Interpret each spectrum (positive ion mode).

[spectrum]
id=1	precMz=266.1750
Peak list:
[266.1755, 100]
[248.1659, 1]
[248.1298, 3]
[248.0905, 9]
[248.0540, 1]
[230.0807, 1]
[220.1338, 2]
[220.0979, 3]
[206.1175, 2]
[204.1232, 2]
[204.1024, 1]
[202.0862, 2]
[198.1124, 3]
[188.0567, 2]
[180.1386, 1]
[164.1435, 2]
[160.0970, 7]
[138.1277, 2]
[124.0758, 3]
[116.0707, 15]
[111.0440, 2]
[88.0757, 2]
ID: Best ion formula, uncertain: C15H24NO3+. (p = 0.75). RT 117 s.
Annotated peaks: 88.0757: C4H10NO+ loss of C11H14O2 | 111.0440: C6H7O2+ loss of C9H17NO | 116.0707: C5H10NO2+ loss of C10H14O | 124.0758: C7H10NO+ loss of C8H14O2 | 138.1277: C9H16N+ loss of C6H8O3 | 160.0970: C7H14NO3+ loss of C8H10 | 164.1435: C11H18N+ loss of C4H6O3 | 180.1386: C11H18NO+ loss of C4H6O2 | 198.1124: C10H16NO3+ loss of C5H8 | 204.1024: C12H14NO2+ loss of C3H10O | 206.1175: C12H16NO2+ loss of C3H8O | 220.1338: C13H18NO2+ loss of C2H6O | 266.1755: C15H24NO3+ (precursor)

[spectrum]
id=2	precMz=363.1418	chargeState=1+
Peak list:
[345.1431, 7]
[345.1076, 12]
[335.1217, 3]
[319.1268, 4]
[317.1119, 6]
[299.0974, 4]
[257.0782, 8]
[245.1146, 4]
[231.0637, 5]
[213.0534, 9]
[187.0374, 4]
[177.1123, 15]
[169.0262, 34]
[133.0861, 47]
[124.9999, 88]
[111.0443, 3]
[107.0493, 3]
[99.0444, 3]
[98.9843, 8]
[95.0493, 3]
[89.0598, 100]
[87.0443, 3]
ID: Tentatively hexaethylene glycol monophosphate, O=P(O)(O)OCCOCCOCCOCCOCCOCCO (C12H27O10P, [M+H]+). (p = 0.63). RT 111 s.
Annotated peaks: 89.0598: C4H9O2+ | 98.9843: H4O4P+ | 124.9999: C2H6O4P+ | 169.0262: C4H10O5P+ loss of C8H18O5 | 177.1123: C8H17O4+ loss of C4H11O6P | 231.0637: C6H16O7P+ loss of C6H12O3 | 257.0782: C8H18O7P+ loss of C4H10O3
Candidates for C12H27O10P [M+H]+, with the chance of each: 0.63 hexaethylene glycol monophosphate, O=P(O)(O)OCCOCCOCCOCCOCCOCCO | 0.11 bis[2-[2-(2-hydroxyethoxy)ethoxy]ethyl] hydrogen phosphate, O=P(O)(OCCOCCOCCO)OCCOCCOCCO | 0.26 none of these

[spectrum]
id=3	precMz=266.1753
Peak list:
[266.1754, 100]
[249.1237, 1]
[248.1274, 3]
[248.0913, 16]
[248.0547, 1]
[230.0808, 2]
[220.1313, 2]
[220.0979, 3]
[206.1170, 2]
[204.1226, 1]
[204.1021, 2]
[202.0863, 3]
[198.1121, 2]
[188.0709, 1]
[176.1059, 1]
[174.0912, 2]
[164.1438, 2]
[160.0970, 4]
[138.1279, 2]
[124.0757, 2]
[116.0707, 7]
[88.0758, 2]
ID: Best ion formula, uncertain: C15H24NO3+. RT 110 s.

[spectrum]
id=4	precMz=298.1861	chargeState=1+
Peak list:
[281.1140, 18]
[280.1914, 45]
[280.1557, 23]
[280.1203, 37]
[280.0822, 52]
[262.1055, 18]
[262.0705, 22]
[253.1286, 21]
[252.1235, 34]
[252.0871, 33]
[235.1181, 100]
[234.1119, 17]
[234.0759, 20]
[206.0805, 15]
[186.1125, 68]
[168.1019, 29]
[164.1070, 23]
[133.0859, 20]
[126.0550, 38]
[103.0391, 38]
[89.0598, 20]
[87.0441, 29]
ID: Best ion formula, uncertain: C12H28NO7+. (p = 0.75). RT 121 s.
Annotated peaks: 87.0441: C4H7O2+ | 89.0598: C4H9O2+ | 103.0391: C4H7O3+ loss of C8H21NO4 | 164.1070: C10H14NO+ loss of C2H14O6 | 168.1019: C9H14NO2+ loss of C3H14O5 | 186.1125: C9H16NO3+ loss of C3H12O4 | 235.1181: C10H19O6+ loss of C2H9NO | 253.1286: C10H21O7+ loss of C2H7N

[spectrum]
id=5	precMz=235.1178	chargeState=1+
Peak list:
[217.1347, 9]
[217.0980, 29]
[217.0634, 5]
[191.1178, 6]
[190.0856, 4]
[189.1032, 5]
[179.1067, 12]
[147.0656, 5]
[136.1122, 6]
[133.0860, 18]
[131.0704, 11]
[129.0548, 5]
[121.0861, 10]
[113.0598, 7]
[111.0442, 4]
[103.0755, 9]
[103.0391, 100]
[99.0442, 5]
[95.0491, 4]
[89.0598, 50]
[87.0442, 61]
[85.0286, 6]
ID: Losses from the precursor: C6H10O4 to 89.0598. Ranked ion formulas (unconfirmed): C10H19O6+, score 0.60. Top candidate: [M+H]+ of C10H18O6. Assuming C10H19O6+: main product ions: 147.0656 C6H11O4+, 131.0704 C6H11O3+, 129.0548 C6H9O3+, 121.0861 C5H13O3+, 113.0598 C6H9O2+, 103.0755 C5H11O2+, 103.0391 C4H7O3+, 99.0442 C5H7O2+, 95.0491 C6H7O+, 89.0598 C4H9O2+, 87.0442 C4H7O2+, 85.0286 C4H5O2+. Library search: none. RT 122 s.

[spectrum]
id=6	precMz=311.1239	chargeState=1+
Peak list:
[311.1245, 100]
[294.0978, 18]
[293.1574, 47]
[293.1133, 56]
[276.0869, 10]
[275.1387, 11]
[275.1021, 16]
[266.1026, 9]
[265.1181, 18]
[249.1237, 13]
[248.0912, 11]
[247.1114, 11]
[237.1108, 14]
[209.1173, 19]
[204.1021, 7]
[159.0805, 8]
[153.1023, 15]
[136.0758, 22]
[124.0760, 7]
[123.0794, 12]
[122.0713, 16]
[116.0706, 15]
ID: Ion C14H19N2O6+, likely [M+H]+ of C14H18N2O6; structure open. (p = 0.72). RT 124 s.
Annotated peaks: 116.0706: C5H10NO2+ loss of C9H9NO4 | 124.0760: C7H10NO+ loss of C7H9NO5 | 136.0758: C8H10NO+ loss of C6H9NO5 | 153.1023: C8H13N2O+ loss of C6H6O5 | 159.0805: C11H11O+ loss of C3H8N2O5 | 204.1021: C12H14NO2+ loss of C2H5NO4 | 209.1173: C12H17O3+ loss of C2H2N2O3 | 248.0912: C13H14NO4+ loss of CH5NO2 | 249.1237: C13H17N2O3+ loss of CH2O3 | 265.1181: C13H17N2O4+ loss of CH2O2 | 266.1026: C13H16NO5+ loss of CH3NO | 275.1021: C14H15N2O4+ loss of 2 H2O | 276.0869: C14H14NO5+ loss of H2O + NH3 | 293.1133: C14H17N2O5+ loss of H2O | 294.0978: C14H16NO6+ loss of NH3 | 311.1245: C14H19N2O6+ (precursor)

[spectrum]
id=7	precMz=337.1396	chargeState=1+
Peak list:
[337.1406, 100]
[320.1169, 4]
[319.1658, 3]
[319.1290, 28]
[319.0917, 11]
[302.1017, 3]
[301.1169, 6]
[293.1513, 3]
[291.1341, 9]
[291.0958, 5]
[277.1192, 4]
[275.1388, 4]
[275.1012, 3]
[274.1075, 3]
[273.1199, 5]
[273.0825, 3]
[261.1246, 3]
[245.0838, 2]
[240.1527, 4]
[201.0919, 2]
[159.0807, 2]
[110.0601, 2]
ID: Ion C16H21N2O6+, likely [M+H]+ of C16H20N2O6; structure open. (p = 0.75). RT 112 s.
Annotated peaks: 110.0601: C6H8NO+ | 159.0807: C11H11O+ loss of C5H10N2O5 | 201.0919: C13H13O2+ loss of C3H8N2O4 | 273.1199: C12H19NO6+• | 274.1075: C15H16NO4+ loss of CH5NO2 | 275.1388: C15H19N2O3+ loss of CH2O3 | 277.1192: C14H17N2O4+ loss of C2H4O2 | 291.1341: C15H19N2O4+ loss of CH2O2 | 302.1017: C16H16NO5+ loss of H2O + NH3 | 319.1290: C16H19N2O5+ loss of H2O | 337.1406: C16H21N2O6+ (precursor)

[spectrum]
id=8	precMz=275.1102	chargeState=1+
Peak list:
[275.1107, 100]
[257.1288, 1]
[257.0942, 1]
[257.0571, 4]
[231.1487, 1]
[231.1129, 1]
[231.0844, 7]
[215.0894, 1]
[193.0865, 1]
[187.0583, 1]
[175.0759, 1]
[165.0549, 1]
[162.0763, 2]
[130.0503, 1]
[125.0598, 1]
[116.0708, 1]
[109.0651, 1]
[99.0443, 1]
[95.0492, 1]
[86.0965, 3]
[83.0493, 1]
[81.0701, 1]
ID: Reads as calcium adduct ion (CaC10H23N2O2S+). (p = 0.53). RT 124 s.

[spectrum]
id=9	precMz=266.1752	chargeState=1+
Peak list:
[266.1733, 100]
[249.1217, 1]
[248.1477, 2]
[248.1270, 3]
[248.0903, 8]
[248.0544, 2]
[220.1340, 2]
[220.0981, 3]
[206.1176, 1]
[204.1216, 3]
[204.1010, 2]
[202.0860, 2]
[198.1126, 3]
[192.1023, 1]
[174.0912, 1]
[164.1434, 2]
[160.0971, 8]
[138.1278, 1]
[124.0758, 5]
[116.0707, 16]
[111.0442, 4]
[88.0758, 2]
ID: Losses from the precursor: C2H6O to 220.1340, C5H8 to 198.1126. Small ions: 164.1434 C11H18N+, 160.0971 C7H14NO3+, 138.1278 C9H16N+, 124.0758 C7H10NO+, 116.0707 C5H10NO2+, 111.0442 C6H7O2+, 88.0758 C4H10NO+. No formula scored well. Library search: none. RT 123 s.

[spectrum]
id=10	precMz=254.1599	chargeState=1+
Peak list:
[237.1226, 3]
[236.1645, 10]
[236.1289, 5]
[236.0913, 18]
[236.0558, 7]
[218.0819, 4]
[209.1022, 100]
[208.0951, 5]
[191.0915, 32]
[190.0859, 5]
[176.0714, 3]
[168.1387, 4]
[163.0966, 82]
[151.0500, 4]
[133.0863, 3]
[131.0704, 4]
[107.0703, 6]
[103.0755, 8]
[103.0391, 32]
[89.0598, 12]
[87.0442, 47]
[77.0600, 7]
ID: Ion C10H24NO6+, likely [M+NH4]+ of C10H20O6; structure open. (p = 0.79). RT 111 s.
Annotated peaks: 77.0600: C3H9O2+ loss of C7H15NO4 | 87.0442: C4H7O2+ loss of C6H17NO4 | 89.0598: C4H9O2+ loss of C6H15NO4 | 103.0391: C4H7O3+ loss of C6H17NO3 | 103.0755: C5H11O2+ loss of C5H13NO4 | 107.0703: C4H11O3+ loss of C6H13NO3 | 131.0704: C6H11O3+ loss of C4H13NO3 | 163.0966: C7H15O4+ loss of C3H9NO2 | 191.0915: C8H15O5+ loss of C2H9NO | 209.1022: C8H17O6+ loss of C2H7N

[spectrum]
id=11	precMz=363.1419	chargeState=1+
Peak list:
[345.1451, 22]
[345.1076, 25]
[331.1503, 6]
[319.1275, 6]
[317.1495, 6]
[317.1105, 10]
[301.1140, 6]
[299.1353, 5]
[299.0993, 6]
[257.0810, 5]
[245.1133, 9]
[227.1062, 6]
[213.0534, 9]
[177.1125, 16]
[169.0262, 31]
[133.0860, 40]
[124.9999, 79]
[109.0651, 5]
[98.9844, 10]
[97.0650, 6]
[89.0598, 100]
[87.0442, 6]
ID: Tentatively hexaethylene glycol monophosphate, O=P(O)(O)OCCOCCOCCOCCOCCOCCO (C12H27O10P, [M+H]+). (p = 0.61). RT 124 s.
Annotated peaks: 87.0442: C4H7O2+ | 89.0598: C4H9O2+ | 97.0650: C6H9O+ | 98.9844: H4O4P+ | 109.0651: C7H9O+ | 124.9999: C2H6O4P+ | 169.0262: C4H10O5P+ loss of C8H18O5 | 177.1125: C8H17O4+ loss of C4H11O6P
Candidates for C12H27O10P [M+H]+, with the chance of each: 0.61 hexaethylene glycol monophosphate, O=P(O)(O)OCCOCCOCCOCCOCCOCCO | 0.11 bis[2-[2-(2-hydroxyethoxy)ethoxy]ethyl] hydrogen phosphate, O=P(O)(OCCOCCOCCO)OCCOCCOCCO | 0.28 none of these

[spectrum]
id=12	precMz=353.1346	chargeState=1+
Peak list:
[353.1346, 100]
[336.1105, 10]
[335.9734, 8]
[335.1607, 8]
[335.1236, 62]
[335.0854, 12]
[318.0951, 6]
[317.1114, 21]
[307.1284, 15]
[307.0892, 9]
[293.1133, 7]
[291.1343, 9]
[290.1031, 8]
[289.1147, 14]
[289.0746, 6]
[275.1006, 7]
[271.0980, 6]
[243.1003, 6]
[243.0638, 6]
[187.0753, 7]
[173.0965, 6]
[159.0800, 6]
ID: Best ion formula, uncertain: C16H21N2O7+. (p = 0.60). RT 124 s.
Annotated peaks: 159.0800: C11H11O+ loss of C5H10N2O6 | 173.0965: C12H13O+ loss of C4H8N2O6 | 187.0753: C12H11O2+ loss of C4H10N2O5 | 275.1006: C11H17NO7+• | 290.1031: C15H16NO5+ loss of CH5NO2 | 291.1343: C15H19N2O4+ loss of CH2O3 | 293.1133: C14H17N2O5+ loss of C2H4O2 | 307.1284: C15H19N2O5+ loss of CH2O2 | 335.1236: C16H19N2O6+ loss of H2O | 353.1346: C16H21N2O7+ (precursor)

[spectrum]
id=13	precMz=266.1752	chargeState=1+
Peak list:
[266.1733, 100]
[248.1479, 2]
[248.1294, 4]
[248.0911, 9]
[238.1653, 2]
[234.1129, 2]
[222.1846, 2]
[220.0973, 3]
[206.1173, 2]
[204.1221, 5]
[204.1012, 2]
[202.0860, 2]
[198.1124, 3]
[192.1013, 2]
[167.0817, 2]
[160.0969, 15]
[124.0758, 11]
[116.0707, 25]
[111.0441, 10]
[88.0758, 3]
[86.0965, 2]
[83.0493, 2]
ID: Losses from the precursor: C5H8 to 198.1124. Ranked ion formulas (unconfirmed): C15H24NO3+, score 0.55. Assuming C15H24NO3+: fragments: 222.1846 C14H24NO+, 206.1173 C12H16NO2+, 204.1012 C12H14NO2+, 198.1124 C10H16NO3+, 192.1013 C11H14NO2+, 160.0969 C7H14NO3+, 124.0758 C7H10NO+, 116.0707 C5H10NO2+, 111.0441 C6H7O2+, 88.0758 C4H10NO+, 86.0965 C5H12N+, 83.0493 C5H7O+. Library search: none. RT 130 s.

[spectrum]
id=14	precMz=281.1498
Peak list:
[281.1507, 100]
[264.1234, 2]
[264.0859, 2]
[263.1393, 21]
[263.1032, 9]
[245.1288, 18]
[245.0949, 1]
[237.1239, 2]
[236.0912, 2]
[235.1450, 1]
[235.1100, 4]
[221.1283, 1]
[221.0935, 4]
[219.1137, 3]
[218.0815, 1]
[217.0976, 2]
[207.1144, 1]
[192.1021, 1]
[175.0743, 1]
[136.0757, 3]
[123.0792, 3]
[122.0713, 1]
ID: Composition C14H21N2O4+; not identified further. This scan alone may not settle the call. (p = 0.93). RT 119 s.
Annotated peaks: 136.0757: C8H10NO+ loss of C6H11NO3 | 192.1021: C11H14NO2+ loss of C3H7NO2 | 217.0976: C12H13N2O2+ loss of C2H8O2 | 218.0815: C12H12NO3+ loss of C2H9NO | 219.1137: C12H15N2O2+ loss of C2H6O2 | 221.1283: C12H17N2O2+ loss of C2H4O2 | 235.1450: C13H19N2O2+ loss of CH2O2 | 236.0912: C12H14NO4+ loss of C2H7N | 237.1239: C12H17N2O3+ loss of C2H4O | 245.1288: C14H17N2O2+ loss of 2 H2O | 263.1393: C14H19N2O3+ loss of H2O | 264.1234: C14H18NO4+ loss of NH3 | 281.1507: C14H21N2O4+ (precursor)

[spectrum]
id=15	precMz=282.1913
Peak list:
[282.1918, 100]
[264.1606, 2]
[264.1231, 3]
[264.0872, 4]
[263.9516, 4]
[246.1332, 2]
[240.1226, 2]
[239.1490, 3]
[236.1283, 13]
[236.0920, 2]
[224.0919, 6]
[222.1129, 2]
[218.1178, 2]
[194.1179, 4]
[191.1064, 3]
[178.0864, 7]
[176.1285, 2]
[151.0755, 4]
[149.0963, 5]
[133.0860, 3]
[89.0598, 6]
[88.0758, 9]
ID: Ion C12H28NO6+, likely [M+H]+ of C12H27NO6; structure open. RT 127 s.

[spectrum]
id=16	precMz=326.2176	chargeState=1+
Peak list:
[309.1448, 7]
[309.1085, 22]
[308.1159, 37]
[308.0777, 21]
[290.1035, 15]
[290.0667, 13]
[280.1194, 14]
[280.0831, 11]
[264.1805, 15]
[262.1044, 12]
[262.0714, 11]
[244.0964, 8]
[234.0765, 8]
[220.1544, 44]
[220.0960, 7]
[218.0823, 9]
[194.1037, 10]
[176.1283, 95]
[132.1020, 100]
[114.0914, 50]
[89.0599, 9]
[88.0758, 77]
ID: Ranked ion formulas (unconfirmed): C14H32NO7+, score 0.88. Assuming C14H32NO7+: main product ions: 264.1805 C12H26NO5+, 220.1544 C10H22NO4+, 176.1283 C8H18NO3+, 132.1020 C6H14NO2+, 114.0914 C6H12NO+, 89.0599 C4H9O2+, 88.0758 C4H10NO+. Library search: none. RT 114 s.

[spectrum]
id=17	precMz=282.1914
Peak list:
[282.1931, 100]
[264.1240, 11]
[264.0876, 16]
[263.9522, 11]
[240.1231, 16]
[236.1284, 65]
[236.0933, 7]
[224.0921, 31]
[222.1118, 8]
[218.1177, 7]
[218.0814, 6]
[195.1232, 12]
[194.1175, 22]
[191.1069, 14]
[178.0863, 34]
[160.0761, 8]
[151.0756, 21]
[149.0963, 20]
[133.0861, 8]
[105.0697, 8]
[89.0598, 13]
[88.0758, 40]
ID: Ion C12H28NO6+, likely [M+H]+ of C12H27NO6; structure open. RT 109 s.

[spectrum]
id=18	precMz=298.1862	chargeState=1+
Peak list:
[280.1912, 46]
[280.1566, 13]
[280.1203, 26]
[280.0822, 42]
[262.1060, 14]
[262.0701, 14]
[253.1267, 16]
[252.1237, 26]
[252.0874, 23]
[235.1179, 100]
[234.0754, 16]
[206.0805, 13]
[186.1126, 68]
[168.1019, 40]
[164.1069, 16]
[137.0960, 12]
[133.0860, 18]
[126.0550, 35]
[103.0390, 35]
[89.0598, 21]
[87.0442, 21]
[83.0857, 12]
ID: Best ion formula, uncertain: C12H28NO7+. (p = 0.75). RT 126 s.
Annotated peaks: 83.0857: C6H11+ | 87.0442: C4H7O2+ | 89.0598: C4H9O2+ | 103.0390: C4H7O3+ loss of C8H21NO4 | 137.0960: C9H13O+ loss of C3H15NO6 | 164.1069: C10H14NO+ loss of C2H14O6 | 168.1019: C9H14NO2+ loss of C3H14O5 | 186.1126: C9H16NO3+ loss of C3H12O4 | 235.1179: C10H19O6+ loss of C2H9NO

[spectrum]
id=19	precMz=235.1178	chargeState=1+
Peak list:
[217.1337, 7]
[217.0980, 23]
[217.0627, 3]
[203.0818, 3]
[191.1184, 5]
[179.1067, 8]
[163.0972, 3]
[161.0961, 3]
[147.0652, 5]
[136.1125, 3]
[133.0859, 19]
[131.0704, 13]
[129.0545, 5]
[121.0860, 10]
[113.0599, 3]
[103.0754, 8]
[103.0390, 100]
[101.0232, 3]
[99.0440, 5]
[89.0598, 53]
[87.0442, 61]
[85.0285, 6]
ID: Losses from the precursor: C6H10O4 to 89.0598. Ranked ion formulas (unconfirmed): C10H19O6+, score 0.62. Top candidate: [M+H]+ of C10H18O6. Assuming C10H19O6+: fragment formulas: 147.0652 C6H11O4+, 131.0704 C6H11O3+, 129.0545 C6H9O3+, 121.0860 C5H13O3+, 103.0754 C5H11O2+, 103.0390 C4H7O3+, 99.0440 C5H7O2+, 89.0598 C4H9O2+, 87.0442 C4H7O2+, 85.0285 C4H5O2+. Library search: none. RT 128 s.

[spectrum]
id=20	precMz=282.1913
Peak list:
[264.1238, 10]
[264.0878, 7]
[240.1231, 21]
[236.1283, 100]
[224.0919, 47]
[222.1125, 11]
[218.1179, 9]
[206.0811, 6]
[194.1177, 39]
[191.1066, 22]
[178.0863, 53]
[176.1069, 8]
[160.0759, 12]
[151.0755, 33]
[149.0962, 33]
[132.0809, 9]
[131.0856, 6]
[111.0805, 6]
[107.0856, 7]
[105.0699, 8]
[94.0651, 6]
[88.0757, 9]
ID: Ion C12H28NO6+, likely [M+H]+ of C12H27NO6; structure open. RT 120 s.

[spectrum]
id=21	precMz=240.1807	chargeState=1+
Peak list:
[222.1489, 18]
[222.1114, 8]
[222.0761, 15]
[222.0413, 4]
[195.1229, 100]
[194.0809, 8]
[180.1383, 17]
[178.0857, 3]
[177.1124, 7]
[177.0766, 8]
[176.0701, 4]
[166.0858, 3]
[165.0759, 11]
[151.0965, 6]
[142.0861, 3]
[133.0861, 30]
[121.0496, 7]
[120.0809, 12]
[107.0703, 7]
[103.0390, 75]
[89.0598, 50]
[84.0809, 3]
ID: Ion C10H26NO5+, likely [M+NH4]+ of C10H22O5; structure open. Likely class: Organooxygen compounds. (p = 0.89). RT 118 s.
Annotated peaks: 89.0598: C4H9O2+ loss of C6H17NO3 | 103.0390: C4H7O3+ loss of C6H19NO2 | 107.0703: C4H11O3+ loss of C6H15NO2 | 121.0496: C4H9O4+ loss of C6H17NO | 151.0965: C6H15O4+ loss of C4H11NO | 177.1124: C8H17O4+ loss of C2H9NO | 195.1229: C8H19O5+ loss of C2H7N
Candidates for C10H22O5 [M+NH4]+, with the chance of each: 0.43 3,6,9,12-Tetraoxatetradecan-1-ol, CCOCCOCCOCCOCCO | 0.57 none of these

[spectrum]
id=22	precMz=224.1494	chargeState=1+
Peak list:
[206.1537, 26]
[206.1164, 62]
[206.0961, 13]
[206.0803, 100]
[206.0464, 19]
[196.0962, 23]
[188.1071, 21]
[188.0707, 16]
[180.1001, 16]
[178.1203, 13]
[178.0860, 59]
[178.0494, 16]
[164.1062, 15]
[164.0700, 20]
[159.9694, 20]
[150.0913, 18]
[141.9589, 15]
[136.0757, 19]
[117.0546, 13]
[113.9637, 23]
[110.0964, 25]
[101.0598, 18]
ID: No formula scored well. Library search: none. RT 120 s.

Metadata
Source given for the study: environmental samples
Instrument: Q Exactive
This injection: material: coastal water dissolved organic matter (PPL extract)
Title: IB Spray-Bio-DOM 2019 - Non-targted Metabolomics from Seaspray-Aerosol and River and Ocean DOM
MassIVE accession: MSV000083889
